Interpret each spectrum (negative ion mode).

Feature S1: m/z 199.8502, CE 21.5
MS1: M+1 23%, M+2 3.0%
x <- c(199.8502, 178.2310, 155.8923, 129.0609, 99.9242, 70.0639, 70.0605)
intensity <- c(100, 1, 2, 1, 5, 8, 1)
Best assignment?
Reads as inorganic or metal-containing ion. A better scan would help confirm this. RT = 2352 s

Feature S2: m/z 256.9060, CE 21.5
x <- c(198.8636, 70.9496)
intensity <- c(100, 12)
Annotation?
Reads as inorganic or metal-containing ion. A better scan would help confirm this. RT = 2352 s

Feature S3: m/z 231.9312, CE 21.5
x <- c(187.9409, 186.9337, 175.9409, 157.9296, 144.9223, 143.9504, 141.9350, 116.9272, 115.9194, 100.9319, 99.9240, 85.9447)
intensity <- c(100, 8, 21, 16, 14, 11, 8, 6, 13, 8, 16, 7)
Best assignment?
Reads as inorganic or metal-containing ion. RT = 2353 s

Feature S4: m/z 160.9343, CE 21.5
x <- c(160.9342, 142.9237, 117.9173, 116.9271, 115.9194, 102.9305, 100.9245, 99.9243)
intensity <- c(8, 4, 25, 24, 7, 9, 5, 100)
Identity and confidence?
Reads as inorganic or metal-containing ion. The spectrum may be mixed. RT = 2355 s

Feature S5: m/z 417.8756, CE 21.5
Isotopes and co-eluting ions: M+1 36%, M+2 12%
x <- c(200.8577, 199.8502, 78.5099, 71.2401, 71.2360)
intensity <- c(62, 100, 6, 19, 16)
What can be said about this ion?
Reads as inorganic or metal-containing ion. RT = 2354 s

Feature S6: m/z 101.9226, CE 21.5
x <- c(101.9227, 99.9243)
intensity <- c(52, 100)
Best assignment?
Reads as inorganic or metal-containing ion. A better scan would help confirm this. The spectrum may be mixed. RT = 2353 s

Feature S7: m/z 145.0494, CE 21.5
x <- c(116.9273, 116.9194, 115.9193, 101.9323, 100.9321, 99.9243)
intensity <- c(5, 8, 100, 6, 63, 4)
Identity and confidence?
Reads as inorganic or metal-containing ion. The spectrum may be mixed. RT = 2349 s

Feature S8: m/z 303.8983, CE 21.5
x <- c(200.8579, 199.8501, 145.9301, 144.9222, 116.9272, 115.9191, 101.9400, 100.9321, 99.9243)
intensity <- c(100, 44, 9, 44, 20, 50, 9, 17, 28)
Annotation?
Reads as inorganic or metal-containing ion. RT = 2351 s

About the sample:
Species: Solanum lycopersicum
Acquired on: Thermo Q Exactive Plus Orbitrap
Study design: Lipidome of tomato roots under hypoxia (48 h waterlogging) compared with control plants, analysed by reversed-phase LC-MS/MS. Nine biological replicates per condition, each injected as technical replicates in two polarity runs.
This injection: extract: isopropanol/chloroform/methanol lipid extraction; strain: Moneymaker; material: roots; treatment: control (no waterlogging); method: C30 reversed phase, negative mode
Title: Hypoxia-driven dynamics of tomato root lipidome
